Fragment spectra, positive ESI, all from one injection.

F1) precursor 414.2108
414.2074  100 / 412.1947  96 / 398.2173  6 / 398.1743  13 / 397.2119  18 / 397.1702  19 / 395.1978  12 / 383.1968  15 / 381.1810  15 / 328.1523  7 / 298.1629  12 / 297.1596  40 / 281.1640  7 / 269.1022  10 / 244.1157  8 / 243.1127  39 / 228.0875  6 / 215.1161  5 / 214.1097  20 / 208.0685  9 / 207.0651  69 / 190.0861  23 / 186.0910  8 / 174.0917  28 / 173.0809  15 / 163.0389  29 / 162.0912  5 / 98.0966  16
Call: Ion formula probably C23H29N2O5+. What was isolated is the M+1 isotope of that ion. Confidence 0.75. Retention time: 20.5 min.

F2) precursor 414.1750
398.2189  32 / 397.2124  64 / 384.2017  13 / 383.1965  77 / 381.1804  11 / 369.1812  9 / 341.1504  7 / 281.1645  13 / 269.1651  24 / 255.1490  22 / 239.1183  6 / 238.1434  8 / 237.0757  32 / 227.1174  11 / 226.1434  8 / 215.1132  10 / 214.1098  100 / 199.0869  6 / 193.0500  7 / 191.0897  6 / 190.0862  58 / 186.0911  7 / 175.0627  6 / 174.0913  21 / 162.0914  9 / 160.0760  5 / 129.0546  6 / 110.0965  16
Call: Probably not a sample metabolite as such: calcium adduct ion, CaC17H32N3O4S+. Confidence 0.56. Retention time: 20.4 min.

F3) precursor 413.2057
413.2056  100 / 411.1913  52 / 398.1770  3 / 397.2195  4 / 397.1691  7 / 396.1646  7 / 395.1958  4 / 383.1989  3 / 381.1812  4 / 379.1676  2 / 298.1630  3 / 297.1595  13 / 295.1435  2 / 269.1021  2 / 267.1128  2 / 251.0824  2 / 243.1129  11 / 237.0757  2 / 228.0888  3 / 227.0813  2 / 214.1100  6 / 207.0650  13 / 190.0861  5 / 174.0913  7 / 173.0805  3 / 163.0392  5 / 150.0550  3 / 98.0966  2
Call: Peaks explained: 297.1595 C18H21N2O2+, 243.1129 C14H15N2O2+, 207.0650 C11H11O4+, 190.0861 C11H12NO2+, 174.0913 C11H12NO+, 163.0392 C9H7O3+. Ion formula probably C23H29N2O5+. Retention time: 20.5 min.

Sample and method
Organism or sample type: Mitragyna speciosa
MS platform: Q Exactive Plus
Run details: strain: red vein; method: positive mode, Q Exactive Plus; material: leaf
Data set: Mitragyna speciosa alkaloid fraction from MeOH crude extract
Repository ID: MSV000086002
